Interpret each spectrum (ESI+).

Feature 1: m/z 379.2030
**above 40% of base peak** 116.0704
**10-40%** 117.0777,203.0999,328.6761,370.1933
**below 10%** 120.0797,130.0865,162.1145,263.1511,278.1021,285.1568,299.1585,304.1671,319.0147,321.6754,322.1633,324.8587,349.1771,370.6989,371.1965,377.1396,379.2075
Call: Low-mass fragments fit 130.0865 C6H12NO2+, 120.0797 C8H10N+, 116.0704 C5H10NO2+. Retention 140 s.

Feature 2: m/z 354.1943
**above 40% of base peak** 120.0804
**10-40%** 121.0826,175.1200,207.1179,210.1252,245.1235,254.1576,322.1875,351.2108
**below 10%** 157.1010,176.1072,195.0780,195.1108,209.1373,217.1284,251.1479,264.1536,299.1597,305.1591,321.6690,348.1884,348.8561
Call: Ranked ion formulas (unconfirmed): C15H32NO6S+ (score 0.12, explains 44%). Low-mass fragments fit 157.1010 C12H13+, 120.0804 C8H10N+. Commonly read as 120.0804 (phenylalanine immonium), though other structures fit. Retention 148 s.

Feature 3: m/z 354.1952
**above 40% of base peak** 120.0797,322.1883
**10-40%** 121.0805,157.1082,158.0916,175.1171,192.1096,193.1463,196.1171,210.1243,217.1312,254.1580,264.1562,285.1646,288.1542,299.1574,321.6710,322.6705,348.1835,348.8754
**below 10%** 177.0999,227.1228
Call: Low-mass fragments fit 158.0916 C6H12N3O2+, 120.0797 C8H10N+. Commonly read as 120.0797 (phenylalanine immonium), though other structures fit. Retention 149 s.

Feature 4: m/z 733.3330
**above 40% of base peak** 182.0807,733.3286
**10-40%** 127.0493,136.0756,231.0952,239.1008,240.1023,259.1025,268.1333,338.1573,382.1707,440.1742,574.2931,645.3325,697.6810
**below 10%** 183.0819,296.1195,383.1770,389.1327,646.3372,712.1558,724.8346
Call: Low-mass fragments fit 136.0756 C8H10NO+, 127.0493 C5H7N2O2+. Commonly read as 136.0756 (tyrosine immonium), though other structures fit. Retention 152 s.

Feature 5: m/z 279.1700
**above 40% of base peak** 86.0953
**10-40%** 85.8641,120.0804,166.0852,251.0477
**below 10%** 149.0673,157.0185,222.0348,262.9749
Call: Tentatively H-Leu-Phe-OH, CC(C)CC(N)C(=O)NC(Cc1ccccc1)C(=O)O or a related isomer (C15H22N2O3, [M+H]+). Class: Carboxylic acids and derivatives. Estimated probability 0.51. Retention 152 s.
Structure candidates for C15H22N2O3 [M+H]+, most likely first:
- H-Leu-Phe-OH, CC(C)CC(N)C(=O)NC(Cc1ccccc1)C(=O)O (0.51)
- H-Ile-Phe, CCC(C)C(N)C(=O)NC(Cc1ccccc1)C(=O)O (0.06)
- other (0.43)

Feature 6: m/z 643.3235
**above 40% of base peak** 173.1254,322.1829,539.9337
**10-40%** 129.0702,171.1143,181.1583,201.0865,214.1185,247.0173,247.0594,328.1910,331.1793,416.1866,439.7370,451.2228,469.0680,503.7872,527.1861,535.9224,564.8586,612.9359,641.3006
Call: Low-mass fragments fit 129.0702 C10H9+. Retention 162 s.

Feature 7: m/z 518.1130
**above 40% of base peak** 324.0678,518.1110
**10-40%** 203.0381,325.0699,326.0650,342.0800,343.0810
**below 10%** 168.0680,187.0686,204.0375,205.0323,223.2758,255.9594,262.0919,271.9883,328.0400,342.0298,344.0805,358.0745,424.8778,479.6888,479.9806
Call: Tentatively 1-hydroxymidazolam beta-glucuronide, O=C(O)C1OC(OCc2ncc3n2-c2ccc(Cl)cc2C(c2ccccc2F)=NC3)C(O)C(O)C1O or a related isomer (C24H21ClFN3O7, [M+H]+). Estimated probability 0.61. Retention 171 s.
Structure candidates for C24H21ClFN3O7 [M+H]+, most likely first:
- 1-hydroxymidazolam beta-glucuronide, O=C(O)C1OC(OCc2ncc3n2-c2ccc(Cl)cc2C(c2ccccc2F)=NC3)C(O)C(O)C1O (0.61)
- 4-hydroxymidazolam beta-glucuronide, Cc1ncc2n1-c1ccc(Cl)cc1C(c1ccccc1F)=NC2OC1OC(C(=O)O)C(O)C(O)C1O (0.05)
- other (0.34)

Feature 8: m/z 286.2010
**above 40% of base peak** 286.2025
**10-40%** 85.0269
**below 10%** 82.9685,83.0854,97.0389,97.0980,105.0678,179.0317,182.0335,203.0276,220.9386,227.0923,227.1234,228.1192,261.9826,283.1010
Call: Low-mass fragments fit 83.0854 C6H11+. Retention 172 s.

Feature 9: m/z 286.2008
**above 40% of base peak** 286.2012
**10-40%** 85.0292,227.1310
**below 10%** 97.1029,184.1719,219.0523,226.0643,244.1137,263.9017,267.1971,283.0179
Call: Composition C15H28NO4+; not identified further. Retention 173 s.

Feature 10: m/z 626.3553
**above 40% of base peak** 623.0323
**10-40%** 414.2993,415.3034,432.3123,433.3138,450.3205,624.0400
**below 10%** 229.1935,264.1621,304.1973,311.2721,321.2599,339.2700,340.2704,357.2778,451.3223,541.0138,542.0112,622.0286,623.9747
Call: Composition C32H52NO11+; not identified further. A better scan would help confirm this. Some main peaks are unassigned, so the spectrum may be mixed. Retention 207 s.

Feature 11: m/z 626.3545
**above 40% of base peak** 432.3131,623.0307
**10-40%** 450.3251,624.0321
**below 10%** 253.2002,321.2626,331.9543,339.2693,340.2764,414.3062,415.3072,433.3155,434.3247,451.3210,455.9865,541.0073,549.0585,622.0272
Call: Composition C32H52NO11+; not identified further. A better scan would help confirm this. Some main peaks are unassigned, so the spectrum may be mixed. Retention 208 s.

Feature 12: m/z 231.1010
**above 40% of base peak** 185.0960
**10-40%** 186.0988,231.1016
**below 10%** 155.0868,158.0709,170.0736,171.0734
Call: Ion C14H15O3+, likely [M+H]+ of C14H14O3; structure open. Class: Naphthalenes. A better scan would help confirm this. Estimated probability 0.93. Retention 219 s.

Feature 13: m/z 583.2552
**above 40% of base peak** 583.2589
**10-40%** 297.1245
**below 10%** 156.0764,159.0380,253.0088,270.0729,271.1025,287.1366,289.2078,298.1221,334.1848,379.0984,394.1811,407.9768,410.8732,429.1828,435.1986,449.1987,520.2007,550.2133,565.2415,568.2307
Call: Precursor loses H2O to 565.2415. Retention 223 s.

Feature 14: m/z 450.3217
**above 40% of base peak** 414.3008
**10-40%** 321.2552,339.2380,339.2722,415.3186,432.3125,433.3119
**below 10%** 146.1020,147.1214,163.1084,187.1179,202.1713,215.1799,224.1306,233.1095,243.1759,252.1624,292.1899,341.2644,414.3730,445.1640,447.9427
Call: Likely glycodeoxycholic acid, CC(CCC(=O)NCC(=O)O)C1CCC2C3CCC4CC(O)CCC4(C)C3CC(O)C12C or a close isomer (C26H43NO5, [M+H]+). Estimated probability 0.88. Retention 223 s.
Structure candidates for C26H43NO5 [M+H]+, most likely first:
- glycodeoxycholic acid, CC(CCC(=O)NCC(=O)O)C1CCC2C3CCC4CC(O)CCC4(C)C3CC(O)C12C (0.36)
- Glycohyodeoxycholic acid, CC(CCC(=O)NCC(=O)O)C1CCC2C3CC(O)C4CC(O)CCC4(C)C3CCC12C (0.03)
- other (0.61)

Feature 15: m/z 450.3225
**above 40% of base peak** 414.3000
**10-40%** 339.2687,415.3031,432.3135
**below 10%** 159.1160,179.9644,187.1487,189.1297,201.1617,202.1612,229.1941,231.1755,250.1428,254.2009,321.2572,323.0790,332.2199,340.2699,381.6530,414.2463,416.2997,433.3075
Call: Ion C26H44NO5+, likely [M+H]+ of C26H43NO5; structure open. A better scan would help confirm this. Estimated probability 0.82. Retention 224 s.
Structure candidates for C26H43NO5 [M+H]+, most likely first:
- glycodeoxycholic acid, CC(CCC(=O)NCC(=O)O)C1CCC2C3CCC4CC(O)CCC4(C)C3CC(O)C12C (0.24)
- other (0.76)

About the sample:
Organism: Homo sapiens
Instrument: maXis
Dataset: DrugMetabolism
